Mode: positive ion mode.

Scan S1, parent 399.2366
86.0971:10 = C5H12N+ / 115.0859:4 = C5H11N2O+ / 116.0719:5 / 129.0667:8 = C5H9N2O2+ / 158.0928:13 = C6H12N3O2+ / 175.1190:9 = C6H15N4O2+ / 188.0714:11 = C11H10NO2+ / 197.1294:15 = C10H17N2O2+ / 205.0964:8 / 399.2367:100 = precursor
Which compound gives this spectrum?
Likely Pyroglutamylisoleucylarginine, CCC(C)C(NC(=O)C1CCC(=O)N1)C(=O)NC(CCCN=C(N)N)C(=O)O or a close isomer (C17H30N6O5, [M+H]+). Class: Polypeptides. Estimated probability 0.78. Retention 79 s.
Ranked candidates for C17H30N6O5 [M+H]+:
CC(C)CC(NC(=O)C1CCC(=O)N1)C(=O)NC(CCCN=C(N)N)C(=O)O, p=0.13
Pyroglutamylisoleucylarginine, CCC(C)C(NC(=O)C1CCC(=O)N1)C(=O)NC(CCCN=C(N)N)C(=O)O, p=0.08
not listed, p=0.79

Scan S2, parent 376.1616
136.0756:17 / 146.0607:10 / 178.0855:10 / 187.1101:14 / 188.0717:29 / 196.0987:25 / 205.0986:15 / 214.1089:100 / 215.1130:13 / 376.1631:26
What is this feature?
Neutral losses: C6H10O5 to 214.1089, C6H12O6 to 196.0987. Retention 81 s.

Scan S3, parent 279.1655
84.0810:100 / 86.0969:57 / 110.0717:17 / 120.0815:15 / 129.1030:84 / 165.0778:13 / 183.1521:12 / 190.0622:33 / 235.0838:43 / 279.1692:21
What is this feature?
Small ions: 129.1030 C6H13N2O+, 120.0815 C8H10N+, 86.0969 C5H12N+, 84.0810 C5H10N+. Retention 81 s.

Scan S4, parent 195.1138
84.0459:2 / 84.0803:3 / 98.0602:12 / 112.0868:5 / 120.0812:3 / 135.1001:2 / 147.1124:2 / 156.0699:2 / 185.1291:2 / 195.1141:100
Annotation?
Best ion formula, uncertain: C10H15N2O2+. Retention 83 s.

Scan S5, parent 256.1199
84.0816:64 = C5H10N+ / 85.0288:33 = C4H5O2+ / 86.0981:64 / 94.0655:100 = C6H8N+ / 110.0724:56 / 118.0658:85 = C8H8N+ / 120.0811:32 = C8H10N+ / 134.0967:76 = C9H12N+ / 136.0756:40 = C8H10NO+ / 195.1134:36
Best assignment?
Best ion formula, uncertain: C12H18NO5+. A better scan would help confirm this. Estimated probability 0.75. Retention 83 s.
Ranked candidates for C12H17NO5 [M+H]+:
N-phenyl-glucopyranosylamine, OCC1OC(Nc2ccccc2)C(O)C(O)C1O, p=0.24
2-anilino-2-(hydroxymethyl)oxane-3,4,5-triol, OCC1(Nc2ccccc2)OCC(O)C(O)C1O, p=0.03
not listed, p=0.73

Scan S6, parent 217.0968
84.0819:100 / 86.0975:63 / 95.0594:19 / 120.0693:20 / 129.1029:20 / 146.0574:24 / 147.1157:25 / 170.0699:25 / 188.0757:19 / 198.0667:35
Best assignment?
Small ions: 129.1029 C6H13N2O+, 86.0975 C5H12N+, 84.0819 C5H10N+. Retention 87 s.

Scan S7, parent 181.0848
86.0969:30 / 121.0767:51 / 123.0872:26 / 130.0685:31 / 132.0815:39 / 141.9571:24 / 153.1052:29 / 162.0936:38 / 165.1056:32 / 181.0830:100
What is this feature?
Unknown. Retention 87 s.

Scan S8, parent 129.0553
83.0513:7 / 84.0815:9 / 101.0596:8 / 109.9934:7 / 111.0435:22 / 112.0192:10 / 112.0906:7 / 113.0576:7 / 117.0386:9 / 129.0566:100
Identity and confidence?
Neutral losses: H2O to 111.0435, CO to 101.0596. Retention 88 s.

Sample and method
Organism or sample type: Eggerthella lenta
Instrument: maXis
Preparation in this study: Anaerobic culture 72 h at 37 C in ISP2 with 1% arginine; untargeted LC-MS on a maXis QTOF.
Sample: setting: anaerobic, 37 C; time: 72 h; medium: ISP2 with 1% arginine; method: maXis; strain: DSM2243DSMZ
Data set: UCSF E lenta cultures of 30 isolates
